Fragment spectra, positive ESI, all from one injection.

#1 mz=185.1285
70.065 : 0.26 = C4H8N+
84.960 : 0.19
108.081 : 0.12 = C7H10N+
116.972 : 0.08
117.980 : 0.13
122.097 : 0.09 = C8H12N+
124.112 : 0.08 = C8H14N+
142.025 : 0.26
142.086 : 0.33 = C7H12NO2+
150.091 : 0.08 = C9H12NO+
167.118 : 0.18 = C9H15N2O+
168.102 : 0.29 = C9H14NO2+
169.036 : 0.13
185.129 : 1.00 = C9H17N2O2+ (precursor)
Call: C9H17N2O2+; most likely C9H16N2O2 as [M+H]+. No structure assigned. RT = 20 s

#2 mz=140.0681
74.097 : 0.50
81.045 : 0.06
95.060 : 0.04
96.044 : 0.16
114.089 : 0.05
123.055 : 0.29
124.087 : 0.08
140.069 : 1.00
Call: Low-mass fragments fit 96.044 C5H6NO+, 95.060 C5H7N2+, 81.045 C4H5N2+. Formula: undetermined. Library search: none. RT = 15 s

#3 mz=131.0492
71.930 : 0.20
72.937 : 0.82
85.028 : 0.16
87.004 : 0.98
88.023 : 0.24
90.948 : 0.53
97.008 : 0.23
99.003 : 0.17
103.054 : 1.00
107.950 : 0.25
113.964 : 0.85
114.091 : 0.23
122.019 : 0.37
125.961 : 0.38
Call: Precursor loses CO to 103.054. Low-mass fragments fit 103.054 C8H7+. Formula: undetermined. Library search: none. RT = 30 s

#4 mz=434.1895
70.066 : 0.06 = C4H8N+
72.081 : 0.06 = C4H10N+
78.083 : 0.03
169.097 : 0.27 = C8H13N2O2+
169.220 : 0.03
201.069 : 0.18
235.057 : 0.04
289.172 : 0.04
323.158 : 0.08 = C12H27N4O2S2+
416.176 : 0.05 = C17H30N5O3S2+
434.189 : 1.00 = C17H32N5O4S2+ (precursor)
Call: Tentative composition C17H32N5O4S2+. RT = 25 s

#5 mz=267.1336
70.065 : 0.05 = C4H8N+
84.081 : 0.38 = C5H10N+
85.065 : 0.04 = C5H9O+
96.044 : 0.10 = C5H6NO+
110.071 : 0.08
126.091 : 0.12 = C7H12NO+
130.086 : 0.26 = C6H12NO2+
136.062 : 0.37
152.057 : 0.12
169.036 : 0.18
172.097 : 0.11 = C8H14NO3+
172.952 : 0.05
216.991 : 0.23
267.133 : 1.00 = C13H19N2O4+ (precursor)
Call: C13H19N2O4+; most likely C13H18N2O4 as [M+H]+. No structure assigned. This scan alone may not settle the call. RT = 23 s

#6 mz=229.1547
70.066 : 0.20 = C4H8N+
84.081 : 0.22 = C5H10N+
84.960 : 0.17
100.076 : 0.24 = C5H10NO+
142.087 : 0.19 = C7H12NO2+
167.118 : 0.06 = C9H15N2O+
198.113 : 0.06 = C10H16NO3+
201.018 : 0.16
205.928 : 0.06
206.891 : 0.06
207.036 : 0.10
211.941 : 0.10
219.029 : 0.11
229.155 : 1.00 = C11H21N2O3+ (precursor)
Call: C11H21N2O3+; most likely C11H20N2O3 as [M+H]+. No structure assigned. RT = 24 s

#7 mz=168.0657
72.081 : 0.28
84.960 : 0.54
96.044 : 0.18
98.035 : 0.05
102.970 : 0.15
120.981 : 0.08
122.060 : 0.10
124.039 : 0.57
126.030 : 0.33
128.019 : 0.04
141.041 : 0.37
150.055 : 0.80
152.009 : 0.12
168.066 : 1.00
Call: The ion is C8H10NO3+. RT = 18 s

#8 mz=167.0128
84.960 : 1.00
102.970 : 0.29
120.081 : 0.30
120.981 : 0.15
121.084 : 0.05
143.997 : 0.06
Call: Reads as calcium adduct ion (CaC5H7N2O2+). RT = 35 s

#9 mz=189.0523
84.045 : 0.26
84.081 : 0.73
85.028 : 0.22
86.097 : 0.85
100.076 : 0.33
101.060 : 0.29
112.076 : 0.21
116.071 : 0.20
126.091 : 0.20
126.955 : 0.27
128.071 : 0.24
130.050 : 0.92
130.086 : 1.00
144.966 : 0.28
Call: Low-mass fragments fit 130.050 C5H8NO3+, 112.076 C6H10NO+, 100.076 C5H10NO+, 85.028 C4H5O2+, 84.081 C5H10N+, 84.045 C4H6NO+. Commonly read as 84.081 (lysine or pipecolate immonium), 84.045 (glutamate or glutamine fragment), though other structures fit. Formula: undetermined. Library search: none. RT = 23 s

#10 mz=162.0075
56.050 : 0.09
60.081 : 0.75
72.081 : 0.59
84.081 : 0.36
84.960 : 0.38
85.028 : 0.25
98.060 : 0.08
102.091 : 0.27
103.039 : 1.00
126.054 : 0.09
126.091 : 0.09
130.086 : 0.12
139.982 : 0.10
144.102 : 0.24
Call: Reads as inorganic or metal-containing ion. This scan alone may not settle the call. RT = 14 s

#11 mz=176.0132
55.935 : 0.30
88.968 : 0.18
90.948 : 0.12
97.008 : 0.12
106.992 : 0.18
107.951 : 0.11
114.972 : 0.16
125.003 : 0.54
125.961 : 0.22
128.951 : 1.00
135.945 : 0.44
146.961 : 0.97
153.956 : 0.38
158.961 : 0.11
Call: Reads as inorganic or metal-containing ion. RT = 34 s

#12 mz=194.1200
58.066 : 0.15 = C3H8N+
84.960 : 0.03
89.060 : 0.09
107.049 : 0.04 = C7H7O+
135.044 : 0.54 = C8H7O2+
170.973 : 0.04
176.972 : 0.05
188.925 : 0.12
194.118 : 1.00 = C11H16NO2+ (precursor)
Call: C11H16NO2+; most likely C11H15NO2 as [M+H]+. No structure assigned. RT = 35 s.
Possible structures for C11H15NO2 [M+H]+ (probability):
- Butyl 4-aminobenzoate, CCCCOC(=O)c1ccc(N)cc1: 20%
- pentyl pyridine-4-carboxylate, CCCCCOC(=O)c1ccncc1: 4%
- something else: 76%

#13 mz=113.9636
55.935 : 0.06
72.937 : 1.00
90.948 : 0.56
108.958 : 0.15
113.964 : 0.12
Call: Reads as iron adduct ion (FeC2H4NO+). RT = 33 s

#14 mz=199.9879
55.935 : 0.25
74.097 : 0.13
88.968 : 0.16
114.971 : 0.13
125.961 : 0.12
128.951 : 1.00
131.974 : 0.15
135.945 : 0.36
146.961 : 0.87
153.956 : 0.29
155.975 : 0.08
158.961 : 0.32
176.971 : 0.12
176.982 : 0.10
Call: Reads as inorganic or metal-containing ion. RT = 36 s

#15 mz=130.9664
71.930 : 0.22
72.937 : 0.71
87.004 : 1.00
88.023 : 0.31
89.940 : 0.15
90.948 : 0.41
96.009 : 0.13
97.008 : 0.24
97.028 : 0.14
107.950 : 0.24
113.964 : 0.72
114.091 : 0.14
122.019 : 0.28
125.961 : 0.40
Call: Reads as iron adduct ion (FeC2H5NO2+). RT = 36 s

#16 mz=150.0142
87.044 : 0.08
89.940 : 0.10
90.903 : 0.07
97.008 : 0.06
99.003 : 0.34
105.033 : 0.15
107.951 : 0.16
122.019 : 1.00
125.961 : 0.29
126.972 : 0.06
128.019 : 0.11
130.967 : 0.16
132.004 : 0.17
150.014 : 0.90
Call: Precursor loses H2O to 132.004, CO to 122.019. Formula: undetermined. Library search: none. RT = 33 s

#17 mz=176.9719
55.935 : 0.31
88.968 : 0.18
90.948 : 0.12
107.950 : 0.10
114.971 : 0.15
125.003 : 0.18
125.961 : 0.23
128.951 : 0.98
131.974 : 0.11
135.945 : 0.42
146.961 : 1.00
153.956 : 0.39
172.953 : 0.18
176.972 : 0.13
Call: Reads as inorganic or metal-containing ion. RT = 35 s

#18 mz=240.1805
84.081 : 0.06
89.060 : 0.69 = C4H9O2+
107.070 : 0.07 = C4H11O3+
133.086 : 0.36
177.112 : 0.07 = C8H17O4+
195.123 : 1.00 = C8H19O5+
Call: Likely 3,6,9,12-Tetraoxatetradecan-1-ol, CCOCCOCCOCCOCCO (C10H22O5, [M+NH4]+). Likely class: Organooxygen compounds. RT = 30 s.
Possible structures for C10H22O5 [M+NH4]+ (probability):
- 3,6,9,12-Tetraoxatetradecan-1-ol, CCOCCOCCOCCOCCO: 72%
- something else: 28%

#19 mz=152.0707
72.081 : 0.07
80.050 : 0.04 = C5H6N+
100.024 : 0.06
102.022 : 0.02
105.003 : 0.03
106.065 : 0.04 = C7H8N+
107.073 : 0.04 = C7H9N+•
108.044 : 0.14 = C6H6NO+
128.019 : 0.11
129.020 : 0.03
130.017 : 0.03
134.060 : 0.11 = C8H8NO+
146.030 : 0.03
152.071 : 1.00 = C8H10NO2+ (precursor)
Call: C8H10NO2+; most likely C8H9NO2 as [M+H]+. No structure assigned. RT = 18 s

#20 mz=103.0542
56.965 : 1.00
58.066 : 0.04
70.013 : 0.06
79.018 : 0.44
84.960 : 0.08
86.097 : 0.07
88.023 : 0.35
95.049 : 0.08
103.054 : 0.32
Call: The ion is C8H7+. This scan alone may not settle the call. Some main peaks are unassigned, so the spectrum may be mixed. RT = 30 s

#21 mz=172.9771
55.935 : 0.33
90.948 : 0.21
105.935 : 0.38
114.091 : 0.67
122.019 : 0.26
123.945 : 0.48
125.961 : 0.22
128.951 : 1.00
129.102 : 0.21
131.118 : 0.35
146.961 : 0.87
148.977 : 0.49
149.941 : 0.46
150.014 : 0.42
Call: Reads as iron adduct ion (FeC4H7NO3+). RT = 28 s

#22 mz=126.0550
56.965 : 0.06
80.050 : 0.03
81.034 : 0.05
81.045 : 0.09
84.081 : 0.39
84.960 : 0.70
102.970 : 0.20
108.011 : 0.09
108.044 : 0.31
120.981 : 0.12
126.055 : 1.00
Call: C6H8NO2+; most likely C6H7NO2 as [M+H]+. No structure assigned. RT = 18 s

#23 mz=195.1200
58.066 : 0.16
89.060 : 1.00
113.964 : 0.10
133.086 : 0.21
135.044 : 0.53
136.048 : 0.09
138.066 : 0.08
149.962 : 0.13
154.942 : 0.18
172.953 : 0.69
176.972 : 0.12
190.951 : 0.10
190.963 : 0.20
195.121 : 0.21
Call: Tentative composition C11H16NO2+. The selected precursor is its M+1 isotope peak. RT = 34 s

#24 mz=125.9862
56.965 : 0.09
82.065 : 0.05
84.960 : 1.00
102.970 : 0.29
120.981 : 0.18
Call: Reads as calcium adduct ion (CaC3H4NO2+). RT = 34 s

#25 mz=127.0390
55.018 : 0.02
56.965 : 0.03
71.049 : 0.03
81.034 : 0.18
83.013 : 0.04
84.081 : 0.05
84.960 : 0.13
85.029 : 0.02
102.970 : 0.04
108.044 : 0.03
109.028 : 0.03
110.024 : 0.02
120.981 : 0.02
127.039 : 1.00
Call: Precursor loses H2O to 109.028, C2H2O to 85.029, CH2O2 to 81.034. Low-mass fragments fit 109.028 C6H5O2+, 85.029 C4H5O2+, 83.013 C4H3O2+, 81.034 C5H5O+, 71.049 C4H7O+, 55.018 C3H3O+. Formula: undetermined. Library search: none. RT = 21 s

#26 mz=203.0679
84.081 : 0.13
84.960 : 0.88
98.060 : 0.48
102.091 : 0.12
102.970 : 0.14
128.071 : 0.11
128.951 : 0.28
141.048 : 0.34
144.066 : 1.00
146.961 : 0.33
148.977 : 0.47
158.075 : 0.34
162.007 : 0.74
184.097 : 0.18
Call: Reads as calcium adduct ion (CaC4H16N2O3Na+). RT = 31 s

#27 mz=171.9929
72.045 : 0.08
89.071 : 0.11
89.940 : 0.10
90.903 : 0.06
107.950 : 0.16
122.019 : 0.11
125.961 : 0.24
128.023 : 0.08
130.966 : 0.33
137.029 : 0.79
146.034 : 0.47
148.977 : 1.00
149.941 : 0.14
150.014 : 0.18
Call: Reads as inorganic or metal-containing ion. RT = 36 s

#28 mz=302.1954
102.091 : 1.00 = C5H12NO+
123.117 : 0.31 = C9H15+
302.195 : 0.62 = C15H28NO5+ (precursor)
Call: Tentative composition C15H28NO5+. RT = 35 s.
Possible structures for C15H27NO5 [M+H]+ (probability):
- CC1(C)CC(OC(=O)CCC(=O)O)CC(C)(C)N1CCO: 26%
- CCON1C(C)(C)CC(OC(=O)CCC(=O)O)CC1(C)C: 4%
- something else: 70%

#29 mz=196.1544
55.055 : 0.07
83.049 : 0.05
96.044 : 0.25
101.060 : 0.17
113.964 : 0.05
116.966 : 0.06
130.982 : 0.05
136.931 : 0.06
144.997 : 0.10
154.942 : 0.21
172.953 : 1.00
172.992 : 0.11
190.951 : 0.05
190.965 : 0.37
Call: Tentative composition C8H22NO4+. This ion alone may not settle the call. Some main peaks are unassigned, so the spectrum may be mixed. RT = 24 s

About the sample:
Organism or sample type: Homo sapiens
Acquired on: Q Exactive
Extract: 80% methanol
Material: saliva
Time: 10:00 h
Data set: SEED - Saliva Dataset
Keywords: saliva, human, SEED
